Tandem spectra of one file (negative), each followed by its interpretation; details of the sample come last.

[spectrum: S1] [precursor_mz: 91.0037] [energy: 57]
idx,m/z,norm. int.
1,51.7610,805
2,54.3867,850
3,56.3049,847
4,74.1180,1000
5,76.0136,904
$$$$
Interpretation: Tentative composition C2H3O4-. This scan alone may not settle the call. Some main peaks are unassigned, so the spectrum may be mixed. Retention time: 122 s.

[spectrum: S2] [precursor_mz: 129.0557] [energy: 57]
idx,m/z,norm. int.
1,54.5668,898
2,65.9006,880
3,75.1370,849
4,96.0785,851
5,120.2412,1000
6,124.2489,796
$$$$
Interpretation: Composition C6H9O3-; not identified further. This scan alone may not settle the call. Some main peaks are unassigned, so the spectrum may be mixed. Retention time: 123 s.

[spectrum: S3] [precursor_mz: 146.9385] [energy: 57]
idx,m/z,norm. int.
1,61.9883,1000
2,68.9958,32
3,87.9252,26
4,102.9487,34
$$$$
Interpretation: Reads as inorganic or metal-containing ion. This scan alone may not settle the call. The spectrum may be mixed. Retention time: 124 s.

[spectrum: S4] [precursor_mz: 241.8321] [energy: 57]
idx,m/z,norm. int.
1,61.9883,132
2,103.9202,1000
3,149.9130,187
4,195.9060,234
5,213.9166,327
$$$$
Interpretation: Reads as inorganic or metal-containing ion. The spectrum may be mixed. Retention time: 124 s.

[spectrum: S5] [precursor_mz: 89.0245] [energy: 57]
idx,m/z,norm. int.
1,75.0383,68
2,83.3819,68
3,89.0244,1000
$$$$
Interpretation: Tentative composition C3H5O3-. This scan alone may not settle the call. Retention time: 125 s.

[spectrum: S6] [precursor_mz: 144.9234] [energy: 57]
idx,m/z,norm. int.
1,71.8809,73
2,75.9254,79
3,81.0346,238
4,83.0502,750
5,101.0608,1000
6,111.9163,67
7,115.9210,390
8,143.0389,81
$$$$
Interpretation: Formula: undetermined. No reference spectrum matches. The spectrum may be mixed. Retention time: 125 s.

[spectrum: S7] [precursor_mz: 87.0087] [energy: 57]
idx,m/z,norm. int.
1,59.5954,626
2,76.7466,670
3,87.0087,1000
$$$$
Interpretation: Composition C3H3O3-; not identified further. This scan alone may not settle the call. Some main peaks are unassigned, so the spectrum may be mixed. Retention time: 126 s.

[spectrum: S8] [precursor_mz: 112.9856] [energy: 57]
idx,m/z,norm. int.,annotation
1,68.9958,1000,CF3-
2,112.9858,42,C2F3O2- precursor
$$$$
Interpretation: Tentatively Trifluoroacetic acid, O=C(O)C(F)(F)F (C2HF3O2, [M-H]-). This scan alone may not settle the call. Retention time: 126 s.
Structure candidates for C2HF3O2 [M-H]-, most likely first: Trifluoroacetic acid, O=C(O)C(F)(F)F, p=54%; 2,2-difluoro-2-hydroxyacetyl fluoride, O=C(F)C(O)(F)F, p=8%; 3,3,4-trifluorodioxetane, FC1OOC1(F)F, p=3%; not listed, p=35%

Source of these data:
Instrument: Thermo Q Exactive HF hybrid Orbitrap
Run type: blank
Project: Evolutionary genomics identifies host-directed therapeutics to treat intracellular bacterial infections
